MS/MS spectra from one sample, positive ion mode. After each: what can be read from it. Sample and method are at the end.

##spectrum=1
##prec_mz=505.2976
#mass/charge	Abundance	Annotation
229.1547	999	C11H21N2O3+
136.0753	281	C8H10NO+
230.1577	137
249.1590	122	C14H21N2O2+
183.1485	55	C10H19N2O+
120.0806	44	C8H10N+
137.0784	31
277.1537	24
250.1630	23
187.1065	20
[M+H]+ of C26H40N4O6; a weak lead is CCC(C)C(NC(=O)C1CCCN1C(=O)C(NC(=O)C(N)Cc1ccc(O)cc1)C(C)CC)C(=O)O or something close to it. Likely class: Polypeptides. tR 4.1 min.
Structure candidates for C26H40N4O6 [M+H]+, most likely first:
- CCC(C)C(NC(=O)C1CCCN1C(=O)C(NC(=O)C(N)Cc1ccc(O)cc1)C(C)CC)C(=O)O (0.38)
- CCC(C)C(NC(=O)C1CCCN1C(=O)C(CC(C)C)NC(=O)C(N)Cc1ccc(O)cc1)C(=O)O (in silico) (0.03)
- CCC(C)C(NC(=O)C(N)Cc1ccc(O)cc1)C(=O)N1CCCC1C(=O)NC(CC(C)C)C(=O)O (in silico) (0.03)
- none of these (0.56)

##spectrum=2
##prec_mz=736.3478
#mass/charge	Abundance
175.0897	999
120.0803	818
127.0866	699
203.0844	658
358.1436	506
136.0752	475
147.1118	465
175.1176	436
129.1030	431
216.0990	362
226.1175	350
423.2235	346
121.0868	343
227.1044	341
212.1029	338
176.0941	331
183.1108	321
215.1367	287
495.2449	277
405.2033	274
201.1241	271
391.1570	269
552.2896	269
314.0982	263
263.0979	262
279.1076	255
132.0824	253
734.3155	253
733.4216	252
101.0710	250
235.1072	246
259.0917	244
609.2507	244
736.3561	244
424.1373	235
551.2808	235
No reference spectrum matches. No formula scored well. Low-mass fragments fit 147.1118 C6H15N2O2+, 129.1030 C6H13N2O+, 120.0803 C8H10N+, 101.0710 C4H9N2O+. Possible markers: 120.0803 (phenylalanine immonium). tR 4.2 min.

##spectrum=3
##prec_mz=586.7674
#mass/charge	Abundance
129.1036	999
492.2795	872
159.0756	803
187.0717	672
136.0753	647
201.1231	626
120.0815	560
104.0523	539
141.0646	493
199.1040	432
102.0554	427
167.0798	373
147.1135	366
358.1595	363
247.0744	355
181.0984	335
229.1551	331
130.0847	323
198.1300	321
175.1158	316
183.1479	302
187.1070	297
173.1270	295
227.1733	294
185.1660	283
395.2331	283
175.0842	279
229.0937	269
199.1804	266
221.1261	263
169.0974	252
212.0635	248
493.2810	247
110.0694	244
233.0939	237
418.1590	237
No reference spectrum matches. No formula scored well. Low-mass fragments fit 120.0815 C8H10N+, 102.0554 C4H8NO2+. Possible markers: 120.0815 (phenylalanine immonium). tR 4.3 min.

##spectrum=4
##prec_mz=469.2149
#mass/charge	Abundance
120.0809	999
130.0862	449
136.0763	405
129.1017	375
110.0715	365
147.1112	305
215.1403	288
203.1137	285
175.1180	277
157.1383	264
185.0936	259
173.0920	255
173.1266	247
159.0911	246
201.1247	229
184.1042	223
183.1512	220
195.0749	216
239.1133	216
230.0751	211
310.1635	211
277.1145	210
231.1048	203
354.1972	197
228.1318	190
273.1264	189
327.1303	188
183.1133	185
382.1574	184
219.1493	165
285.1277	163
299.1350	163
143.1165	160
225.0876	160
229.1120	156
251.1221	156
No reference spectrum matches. No formula scored well. Low-mass fragments fit 159.0911 C10H11N2+, 136.0763 C8H10NO+, 120.0809 C8H10N+. Possible markers: 159.0911 (tryptophan immonium), 136.0763 (tyrosine immonium), 120.0809 (phenylalanine immonium). tR 4.3 min.

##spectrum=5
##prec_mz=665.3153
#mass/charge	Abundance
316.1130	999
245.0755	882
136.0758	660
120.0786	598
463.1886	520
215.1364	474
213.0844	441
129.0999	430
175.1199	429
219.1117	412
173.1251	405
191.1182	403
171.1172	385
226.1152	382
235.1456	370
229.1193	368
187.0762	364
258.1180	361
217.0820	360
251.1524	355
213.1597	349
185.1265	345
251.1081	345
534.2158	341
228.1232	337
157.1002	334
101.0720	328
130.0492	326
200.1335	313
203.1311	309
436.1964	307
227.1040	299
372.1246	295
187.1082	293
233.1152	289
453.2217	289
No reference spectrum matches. No formula scored well. Low-mass fragments fit 171.1172 C13H15+, 130.0492 C5H8NO3+, 101.0720 C4H9N2O+. tR 4.3 min.

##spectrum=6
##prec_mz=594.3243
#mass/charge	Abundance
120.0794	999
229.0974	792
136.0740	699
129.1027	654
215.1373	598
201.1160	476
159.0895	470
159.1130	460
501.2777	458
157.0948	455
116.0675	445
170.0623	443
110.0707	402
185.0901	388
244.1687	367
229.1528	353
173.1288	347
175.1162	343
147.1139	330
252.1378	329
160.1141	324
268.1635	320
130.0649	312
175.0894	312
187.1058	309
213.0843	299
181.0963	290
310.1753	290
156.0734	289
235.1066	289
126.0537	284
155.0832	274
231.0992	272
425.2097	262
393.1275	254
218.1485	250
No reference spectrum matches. No formula scored well. Low-mass fragments fit 130.0649 C9H8N+, 129.1027 C6H13N2O+. Possible markers: 130.0649 (indole methylene). tR 4.3 min.

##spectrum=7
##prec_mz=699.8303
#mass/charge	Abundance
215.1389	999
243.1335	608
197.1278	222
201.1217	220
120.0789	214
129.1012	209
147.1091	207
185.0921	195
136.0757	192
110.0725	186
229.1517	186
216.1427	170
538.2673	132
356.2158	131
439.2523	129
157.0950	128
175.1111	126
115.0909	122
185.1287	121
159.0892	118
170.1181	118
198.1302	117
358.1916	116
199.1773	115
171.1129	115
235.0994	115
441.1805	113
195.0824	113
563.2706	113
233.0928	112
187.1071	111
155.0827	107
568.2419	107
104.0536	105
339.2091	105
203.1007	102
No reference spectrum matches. No formula scored well. Low-mass fragments fit 170.1181 C9H16NO2+. tR 4.3 min.

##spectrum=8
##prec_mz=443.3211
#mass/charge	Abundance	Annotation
185.1644	999	C10H21N2O+
136.0763	428	C8H10NO+
171.1495	401	C9H19N2O+
120.0801	376	C8H10N+
129.1023	349	C6H13N2O+
199.1790	347	C11H23N2O+
231.1690	346	C11H23N2O3+
213.1592	300	C11H21N2O2+
227.1736	287	C12H23N2O2+
147.1113	276
173.1281	276	C8H17N2O2+
186.1687	264
245.1840	234	C12H25N2O3+
175.0721	226	C6H11N2O4+
110.0727	215
206.1173	206	C12H16NO2+
130.0836	202
313.1838	190
130.0499	178	C5H8NO3+
298.1391	168
195.0828	152
201.1241	152	C9H17N2O3+
263.1051	146
155.0828	133
215.1483	133
219.1320	131
250.1436	128
137.0786	127
166.0903	127
220.0679	122
128.1140	122
183.1490	122	C10H19N2O+
156.0827	121
426.2453	121
137.0562	119	C3H9N2O4+
197.1063	118	C13H13N2+
Best ion formula, uncertain: C22H43N4O5+. A better scan would help confirm this. tR 4.4 min.

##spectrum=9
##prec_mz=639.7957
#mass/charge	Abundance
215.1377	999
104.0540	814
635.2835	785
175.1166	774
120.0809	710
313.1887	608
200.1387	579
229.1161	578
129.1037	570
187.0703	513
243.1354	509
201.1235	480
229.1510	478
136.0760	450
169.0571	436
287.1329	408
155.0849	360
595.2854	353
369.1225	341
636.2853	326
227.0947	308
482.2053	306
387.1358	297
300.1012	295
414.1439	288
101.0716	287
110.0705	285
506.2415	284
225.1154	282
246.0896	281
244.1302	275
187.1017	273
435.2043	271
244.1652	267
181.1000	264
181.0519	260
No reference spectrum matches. No formula scored well. Low-mass fragments fit 155.0849 C12H11+, 120.0809 C8H10N+, 101.0716 C4H9N2O+. Possible markers: 120.0809 (phenylalanine immonium). tR 4.4 min.

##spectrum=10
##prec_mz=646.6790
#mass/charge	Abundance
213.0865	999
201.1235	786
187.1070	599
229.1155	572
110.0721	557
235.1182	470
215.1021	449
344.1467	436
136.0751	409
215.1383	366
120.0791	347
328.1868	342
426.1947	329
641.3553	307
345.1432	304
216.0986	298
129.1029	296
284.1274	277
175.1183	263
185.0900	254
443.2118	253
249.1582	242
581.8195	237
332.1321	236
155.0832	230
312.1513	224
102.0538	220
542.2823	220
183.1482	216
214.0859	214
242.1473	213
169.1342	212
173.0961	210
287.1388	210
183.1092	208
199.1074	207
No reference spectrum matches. No formula scored well. Low-mass fragments fit 169.1342 C9H17N2O+, 129.1029 C6H13N2O+, 102.0538 C4H8NO2+. tR 4.4 min.

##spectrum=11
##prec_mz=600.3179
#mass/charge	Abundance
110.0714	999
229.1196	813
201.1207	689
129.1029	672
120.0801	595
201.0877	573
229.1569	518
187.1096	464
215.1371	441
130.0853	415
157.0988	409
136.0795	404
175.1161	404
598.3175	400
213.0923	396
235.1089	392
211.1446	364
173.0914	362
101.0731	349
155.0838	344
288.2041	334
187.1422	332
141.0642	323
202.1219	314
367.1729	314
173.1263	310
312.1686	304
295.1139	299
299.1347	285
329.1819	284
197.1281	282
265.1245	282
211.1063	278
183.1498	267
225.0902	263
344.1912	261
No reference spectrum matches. No formula scored well. Low-mass fragments fit 129.1029 C6H13N2O+, 120.0801 C8H10N+. Possible markers: 120.0801 (phenylalanine immonium). tR 4.5 min.

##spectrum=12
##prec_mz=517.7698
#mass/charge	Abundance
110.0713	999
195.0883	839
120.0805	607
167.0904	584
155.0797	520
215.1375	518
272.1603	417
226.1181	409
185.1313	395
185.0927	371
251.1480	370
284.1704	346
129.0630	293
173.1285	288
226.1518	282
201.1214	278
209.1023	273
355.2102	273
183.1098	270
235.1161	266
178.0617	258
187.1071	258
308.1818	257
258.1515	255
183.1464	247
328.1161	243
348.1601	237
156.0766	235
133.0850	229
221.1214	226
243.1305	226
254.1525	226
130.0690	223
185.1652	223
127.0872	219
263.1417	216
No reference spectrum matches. No formula scored well. Low-mass fragments fit 127.0872 C6H11N2O+, 120.0805 C8H10N+. Possible markers: 120.0805 (phenylalanine immonium). tR 4.7 min.

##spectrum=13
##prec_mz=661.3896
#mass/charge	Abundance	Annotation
415.2538	999
185.0909	433	C8H13N2O3+
280.1656	329	C14H22N3O3+
298.1746	307	C14H24N3O4+
167.0813	259	C8H11N2O2+
201.1230	253	C9H17N2O3+
416.2551	234
219.1495	228	C13H19N2O+
215.1371	189
120.0823	177
231.1696	165	C11H23N2O3+
247.1435	147	C14H19N2O2+
157.0973	124	C7H13N2O2+
173.1291	120	C8H17N2O2+
136.0758	103	C8H10NO+
526.3011	97	C28H40N5O5+
229.1198	92
252.1696	87	C13H22N3O2+
332.1572	86	C12H22N5O6+
186.0928	82
661.3807	81
281.1661	79
397.2443	77	C19H33N4O5+
270.1841	75	C18H24NO+
248.1476	74
229.1533	69
413.2219	69
159.0913	68	C10H11N2+
197.1257	67	C5H17N4O4+
110.0705	64	C5H8N3+
217.1318	64
369.2513	64
271.1745	63	C12H23N4O3+
284.2020	63	C19H26NO+
431.2295	62	C22H31N4O5+
232.1681	60
Likely formula C33H52N6O8 ([M+H]+, ion C33H53N6O8+). tR 4.7 min.
Structure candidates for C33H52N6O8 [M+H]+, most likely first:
- CC(C)CC(NC(=O)C(CO)NC(=O)C1CCCN1C(=O)C(Cc1ccccc1)NC(=O)C(N)C(C)C)C(=O)NC(C(=O)O)C(C)C (in silico) (0.12)
- none of these (0.88)

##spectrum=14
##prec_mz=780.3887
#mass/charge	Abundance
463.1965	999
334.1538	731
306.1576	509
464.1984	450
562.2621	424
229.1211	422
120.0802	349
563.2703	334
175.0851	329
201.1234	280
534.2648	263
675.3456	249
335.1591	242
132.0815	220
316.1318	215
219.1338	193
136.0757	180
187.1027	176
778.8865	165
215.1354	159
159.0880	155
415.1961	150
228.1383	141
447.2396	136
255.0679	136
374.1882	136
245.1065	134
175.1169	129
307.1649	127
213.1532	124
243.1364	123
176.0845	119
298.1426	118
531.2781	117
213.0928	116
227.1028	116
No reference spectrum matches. No formula scored well. Low-mass fragments fit 132.0815 C9H10N+, 120.0802 C8H10N+. Possible markers: 120.0802 (phenylalanine immonium). tR 4.8 min.

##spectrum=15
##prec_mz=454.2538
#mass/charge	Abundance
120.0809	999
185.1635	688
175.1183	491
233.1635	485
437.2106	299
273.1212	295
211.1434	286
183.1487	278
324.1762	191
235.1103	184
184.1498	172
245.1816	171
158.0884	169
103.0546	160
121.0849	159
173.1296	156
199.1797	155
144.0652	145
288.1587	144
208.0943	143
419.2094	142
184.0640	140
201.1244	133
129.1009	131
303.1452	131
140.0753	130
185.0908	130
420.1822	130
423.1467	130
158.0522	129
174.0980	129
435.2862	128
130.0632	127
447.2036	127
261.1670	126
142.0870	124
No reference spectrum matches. No formula scored well. Low-mass fragments fit 144.0652 C6H10NO3+, 142.0870 C7H12NO2+, 120.0809 C8H10N+, 103.0546 C8H7+. Possible markers: 120.0809 (phenylalanine immonium). tR 4.9 min.

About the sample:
Organism or sample type: Mus musculus
Mass spectrometer: maXis
Preparation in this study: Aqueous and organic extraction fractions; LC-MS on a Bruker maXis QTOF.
This injection: extract: aqueous
Data set: Mouse dataset
Repository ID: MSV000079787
